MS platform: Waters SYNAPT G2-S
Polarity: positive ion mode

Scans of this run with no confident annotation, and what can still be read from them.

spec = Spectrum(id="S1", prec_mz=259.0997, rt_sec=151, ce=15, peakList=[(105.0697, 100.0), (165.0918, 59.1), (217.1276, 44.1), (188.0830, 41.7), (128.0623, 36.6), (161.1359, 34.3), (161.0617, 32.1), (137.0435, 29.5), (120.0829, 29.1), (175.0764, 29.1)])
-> By mass alone: 105.0697 C8H9+.

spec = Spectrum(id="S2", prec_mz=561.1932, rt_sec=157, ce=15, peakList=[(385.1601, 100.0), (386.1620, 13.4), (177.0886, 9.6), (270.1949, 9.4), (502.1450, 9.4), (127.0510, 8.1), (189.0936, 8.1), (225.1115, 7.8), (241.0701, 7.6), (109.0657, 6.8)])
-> Mass differences fit C6H8O6 to 385.1601. By mass alone: 109.0657 C7H9O+.

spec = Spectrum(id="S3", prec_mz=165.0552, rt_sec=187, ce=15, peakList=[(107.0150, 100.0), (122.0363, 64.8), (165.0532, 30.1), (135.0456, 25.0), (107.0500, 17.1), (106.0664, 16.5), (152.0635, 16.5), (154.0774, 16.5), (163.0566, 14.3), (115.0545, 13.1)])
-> Mass differences fit CH2O to 135.0456. By mass alone: 115.0545 C9H7+.

spec = Spectrum(id="S4", prec_mz=559.1778, rt_sec=199, ce=15, peakList=[(383.1453, 100.0, "C20H24NaO6+"), (384.1482, 21.0), (384.1403, 9.9), (559.1701, 6.7), (559.1819, 6.6, "C26H32NaO12+ precursor"), (385.1530, 5.5), (385.1296, 3.1), (440.9616, 2.4), (311.7699, 2.2), (147.0443, 2.1)])
-> Tentative composition C26H32NaO12+. Estimated probability 0.60.

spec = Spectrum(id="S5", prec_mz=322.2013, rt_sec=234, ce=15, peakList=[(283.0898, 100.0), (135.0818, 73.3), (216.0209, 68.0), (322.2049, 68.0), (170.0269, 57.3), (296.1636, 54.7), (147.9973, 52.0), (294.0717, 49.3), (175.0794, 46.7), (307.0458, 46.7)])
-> By mass alone: 135.0818 C9H11O+.

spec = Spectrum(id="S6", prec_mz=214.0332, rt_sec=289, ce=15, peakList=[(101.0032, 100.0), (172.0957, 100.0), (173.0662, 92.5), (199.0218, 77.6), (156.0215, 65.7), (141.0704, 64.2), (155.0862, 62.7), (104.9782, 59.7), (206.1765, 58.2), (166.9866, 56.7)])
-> No confident match or formula.

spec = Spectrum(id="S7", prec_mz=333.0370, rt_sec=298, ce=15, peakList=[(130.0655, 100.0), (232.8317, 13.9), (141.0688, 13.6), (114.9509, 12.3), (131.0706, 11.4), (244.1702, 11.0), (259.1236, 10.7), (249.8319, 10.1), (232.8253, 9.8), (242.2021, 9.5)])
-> Tentative formulas, best first: C11H13N2O8S+ (46% of fragment height). By mass alone: 130.0655 C9H8N+. Often a marker: 130.0655 (indole methylene); isomers are possible. The spectrum may be mixed.

spec = Spectrum(id="S8", prec_mz=463.3045, rt_sec=318, ce=15, peakList=[(287.2003, 100.0, "C19H27O2+"), (269.1884, 50.9, "C19H25O+"), (288.2043, 29.5), (287.1927, 24.0), (173.1333, 22.0, "C13H17+"), (463.3030, 21.6, "C27H43O6+ precursor"), (145.1005, 20.0, "C11H13+"), (287.1229, 17.5), (225.1624, 17.0, "C17H21+"), (251.1798, 16.1, "C19H23+")])
-> Tentative composition C27H43O6+. Estimated probability 0.58.

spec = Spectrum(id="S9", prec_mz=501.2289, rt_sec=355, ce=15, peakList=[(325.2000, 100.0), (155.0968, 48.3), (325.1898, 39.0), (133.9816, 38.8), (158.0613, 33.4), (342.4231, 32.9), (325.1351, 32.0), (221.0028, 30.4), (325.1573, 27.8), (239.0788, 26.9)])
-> Mass differences fit C6H8O6 to 325.2000.

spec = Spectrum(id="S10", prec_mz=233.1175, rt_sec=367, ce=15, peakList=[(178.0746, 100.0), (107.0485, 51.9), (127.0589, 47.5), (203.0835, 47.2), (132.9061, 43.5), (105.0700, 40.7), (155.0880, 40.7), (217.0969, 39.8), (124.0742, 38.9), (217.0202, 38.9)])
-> Tentative composition C14H17O3+. Much of the strong signal is not assigned to this ion.

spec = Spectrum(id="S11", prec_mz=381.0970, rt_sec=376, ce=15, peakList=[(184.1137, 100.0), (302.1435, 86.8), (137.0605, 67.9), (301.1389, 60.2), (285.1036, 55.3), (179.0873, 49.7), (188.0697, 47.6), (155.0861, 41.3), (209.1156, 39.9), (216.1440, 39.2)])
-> Mass differences fit SO3 to 301.1389. By mass alone: 155.0861 C12H11+.

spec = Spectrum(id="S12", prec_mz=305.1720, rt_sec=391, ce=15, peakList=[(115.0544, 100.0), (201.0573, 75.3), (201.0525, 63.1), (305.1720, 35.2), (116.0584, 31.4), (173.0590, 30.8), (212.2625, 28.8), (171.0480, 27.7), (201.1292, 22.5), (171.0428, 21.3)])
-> Unknown.

spec = Spectrum(id="S13", prec_mz=571.1404, rt_sec=397, ce=15, peakList=[(395.1090, 100.0, "C20H20NaO7+"), (571.1420, 32.8, "C26H28NaO13+ precursor"), (396.1142, 20.7), (199.0215, 15.9, "C6H8NaO6+"), (273.0732, 6.7, "C13H14NaO5+"), (397.1124, 4.0), (339.0725, 3.6), (181.0107, 3.2), (431.0956, 2.8), (273.0803, 2.5)])
-> Tentative composition C26H28NaO13+. Estimated probability 0.63.

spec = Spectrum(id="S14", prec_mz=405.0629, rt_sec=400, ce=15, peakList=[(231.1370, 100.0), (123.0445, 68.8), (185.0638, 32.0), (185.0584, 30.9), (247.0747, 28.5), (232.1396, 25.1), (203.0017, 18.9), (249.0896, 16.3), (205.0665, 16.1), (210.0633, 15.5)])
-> No confident match or formula.

spec = Spectrum(id="S15", prec_mz=521.2714, rt_sec=408, ce=15, peakList=[(345.2400, 100.0, "C20H34NaO3+"), (327.2288, 20.1, "C20H32NaO2+"), (347.1830, 15.5), (521.2710, 14.1, "C26H42NaO9+ precursor"), (346.2471, 12.8), (359.1843, 9.1, "C19H28NaO5+"), (346.2385, 8.3), (328.2333, 6.9), (503.2679, 5.2), (345.1607, 4.7)])
-> Tentative composition C26H42NaO9+. This ion alone may not settle the call. Estimated probability 0.52.

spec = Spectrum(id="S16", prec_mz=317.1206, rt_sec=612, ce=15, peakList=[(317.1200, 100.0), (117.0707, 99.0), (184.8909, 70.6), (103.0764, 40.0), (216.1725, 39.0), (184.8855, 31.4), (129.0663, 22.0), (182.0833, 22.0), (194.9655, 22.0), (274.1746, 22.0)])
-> By mass alone: 117.0707 C9H9+, 103.0764 C5H11O2+.

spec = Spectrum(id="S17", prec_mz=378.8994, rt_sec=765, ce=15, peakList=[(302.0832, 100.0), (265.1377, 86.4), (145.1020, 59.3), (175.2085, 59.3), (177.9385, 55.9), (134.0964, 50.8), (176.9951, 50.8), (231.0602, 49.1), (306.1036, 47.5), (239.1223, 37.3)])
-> By mass alone: 145.1020 C11H13+, 134.0964 C9H12N+.
